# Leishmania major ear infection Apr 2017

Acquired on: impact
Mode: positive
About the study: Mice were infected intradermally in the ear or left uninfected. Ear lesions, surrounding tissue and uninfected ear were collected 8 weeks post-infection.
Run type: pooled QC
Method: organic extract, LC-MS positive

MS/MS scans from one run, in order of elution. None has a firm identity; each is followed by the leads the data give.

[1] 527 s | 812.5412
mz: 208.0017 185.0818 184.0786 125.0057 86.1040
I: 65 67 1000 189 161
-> Ion formula C44H79NO10P+; adduct and structure open. A better scan would help confirm this. Some main peaks are unassigned, so the spectrum may be mixed.

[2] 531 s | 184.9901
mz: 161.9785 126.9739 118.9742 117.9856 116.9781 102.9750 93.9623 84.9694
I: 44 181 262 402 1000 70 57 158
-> Likely inorganic or metal-containing ion.

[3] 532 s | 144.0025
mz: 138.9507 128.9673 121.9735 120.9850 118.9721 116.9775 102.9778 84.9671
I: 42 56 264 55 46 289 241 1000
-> Likely inorganic or metal-containing ion.

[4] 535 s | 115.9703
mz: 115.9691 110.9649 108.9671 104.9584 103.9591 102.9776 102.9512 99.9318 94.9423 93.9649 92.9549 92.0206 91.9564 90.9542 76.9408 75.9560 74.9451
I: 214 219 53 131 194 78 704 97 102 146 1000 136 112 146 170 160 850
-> Likely inorganic or metal-containing ion.

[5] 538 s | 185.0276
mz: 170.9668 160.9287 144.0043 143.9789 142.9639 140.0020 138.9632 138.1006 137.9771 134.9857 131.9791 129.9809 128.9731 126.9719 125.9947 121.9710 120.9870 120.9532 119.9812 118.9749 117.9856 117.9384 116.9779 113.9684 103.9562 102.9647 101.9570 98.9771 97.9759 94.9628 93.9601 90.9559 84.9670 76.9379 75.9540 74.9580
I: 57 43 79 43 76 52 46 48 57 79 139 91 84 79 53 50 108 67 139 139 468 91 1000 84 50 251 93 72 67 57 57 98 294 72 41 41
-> Likely inorganic or metal-containing ion. A better scan would help confirm this.

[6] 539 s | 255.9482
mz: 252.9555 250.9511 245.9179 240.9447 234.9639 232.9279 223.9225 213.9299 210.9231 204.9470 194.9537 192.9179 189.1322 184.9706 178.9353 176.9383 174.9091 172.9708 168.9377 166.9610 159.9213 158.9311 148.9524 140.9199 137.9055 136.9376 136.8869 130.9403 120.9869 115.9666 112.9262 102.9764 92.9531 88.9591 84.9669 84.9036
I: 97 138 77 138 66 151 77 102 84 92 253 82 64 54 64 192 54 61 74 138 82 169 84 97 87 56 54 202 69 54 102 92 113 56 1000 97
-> Likely inorganic or metal-containing ion. A better scan would help confirm this.

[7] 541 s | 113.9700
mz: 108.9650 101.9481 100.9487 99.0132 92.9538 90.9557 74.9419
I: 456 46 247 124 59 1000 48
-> Likely inorganic or metal-containing ion. A better scan would help confirm this.

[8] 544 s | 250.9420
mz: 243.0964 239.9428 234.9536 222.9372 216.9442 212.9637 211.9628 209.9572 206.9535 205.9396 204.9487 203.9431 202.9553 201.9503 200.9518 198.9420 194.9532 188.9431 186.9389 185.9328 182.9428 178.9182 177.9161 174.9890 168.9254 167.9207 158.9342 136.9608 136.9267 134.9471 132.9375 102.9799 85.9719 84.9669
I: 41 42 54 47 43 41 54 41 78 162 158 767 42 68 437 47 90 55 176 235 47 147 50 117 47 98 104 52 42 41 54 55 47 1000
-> Likely inorganic or metal-containing ion.

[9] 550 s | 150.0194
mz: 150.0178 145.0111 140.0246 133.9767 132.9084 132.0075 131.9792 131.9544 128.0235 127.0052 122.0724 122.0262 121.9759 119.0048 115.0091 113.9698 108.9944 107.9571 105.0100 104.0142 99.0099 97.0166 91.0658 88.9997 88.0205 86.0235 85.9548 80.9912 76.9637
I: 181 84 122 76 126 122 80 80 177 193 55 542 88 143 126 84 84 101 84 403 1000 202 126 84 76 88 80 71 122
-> Ion formula probably C7H4NO3+. A better scan would help confirm this.

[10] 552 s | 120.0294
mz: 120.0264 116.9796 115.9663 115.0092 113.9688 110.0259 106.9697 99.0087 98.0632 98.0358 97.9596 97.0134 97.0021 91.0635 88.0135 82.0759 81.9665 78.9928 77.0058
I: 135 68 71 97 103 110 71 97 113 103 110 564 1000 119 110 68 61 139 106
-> Ion formula probably C3H6NO4+. A better scan would help confirm this. Some main peaks are unassigned, so the spectrum may be mixed.

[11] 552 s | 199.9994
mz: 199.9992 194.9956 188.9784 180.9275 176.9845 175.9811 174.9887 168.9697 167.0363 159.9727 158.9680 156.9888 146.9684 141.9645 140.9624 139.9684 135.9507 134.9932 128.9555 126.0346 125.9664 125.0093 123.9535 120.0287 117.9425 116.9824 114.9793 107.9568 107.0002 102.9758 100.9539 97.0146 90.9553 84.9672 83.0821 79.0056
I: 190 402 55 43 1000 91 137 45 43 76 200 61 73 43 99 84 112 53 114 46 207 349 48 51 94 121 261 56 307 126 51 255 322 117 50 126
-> Likely inorganic or metal-containing ion.

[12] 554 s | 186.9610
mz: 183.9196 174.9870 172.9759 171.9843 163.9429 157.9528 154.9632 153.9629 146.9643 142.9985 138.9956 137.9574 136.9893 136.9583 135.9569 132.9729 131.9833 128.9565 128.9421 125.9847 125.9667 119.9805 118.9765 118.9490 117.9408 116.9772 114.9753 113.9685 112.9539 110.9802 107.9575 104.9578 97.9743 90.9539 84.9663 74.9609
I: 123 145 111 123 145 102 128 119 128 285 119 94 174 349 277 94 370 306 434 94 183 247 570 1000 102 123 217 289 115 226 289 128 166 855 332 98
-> Likely inorganic or metal-containing ion. A better scan would help confirm this.

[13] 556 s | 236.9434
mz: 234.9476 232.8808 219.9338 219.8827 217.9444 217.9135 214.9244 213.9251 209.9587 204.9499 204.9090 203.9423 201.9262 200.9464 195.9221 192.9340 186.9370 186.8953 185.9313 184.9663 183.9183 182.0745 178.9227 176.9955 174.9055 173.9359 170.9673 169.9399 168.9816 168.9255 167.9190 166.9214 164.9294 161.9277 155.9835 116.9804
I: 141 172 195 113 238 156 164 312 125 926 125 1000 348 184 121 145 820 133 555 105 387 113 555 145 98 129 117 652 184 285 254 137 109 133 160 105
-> Likely inorganic or metal-containing ion.

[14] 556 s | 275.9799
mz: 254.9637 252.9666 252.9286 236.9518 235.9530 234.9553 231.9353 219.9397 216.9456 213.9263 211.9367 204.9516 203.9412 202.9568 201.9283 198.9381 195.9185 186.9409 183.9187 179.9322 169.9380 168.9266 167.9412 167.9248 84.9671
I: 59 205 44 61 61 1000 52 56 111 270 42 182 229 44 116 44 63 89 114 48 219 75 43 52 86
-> Likely inorganic or metal-containing ion.

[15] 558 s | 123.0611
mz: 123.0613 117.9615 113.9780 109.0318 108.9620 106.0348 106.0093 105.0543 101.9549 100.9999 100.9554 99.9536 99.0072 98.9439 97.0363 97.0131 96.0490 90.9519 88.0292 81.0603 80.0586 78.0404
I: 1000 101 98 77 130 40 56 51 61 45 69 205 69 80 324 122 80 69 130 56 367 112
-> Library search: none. No formula scored well. Losses from the precursor: NH3 to 106.0348, CH3NO to 78.0404.
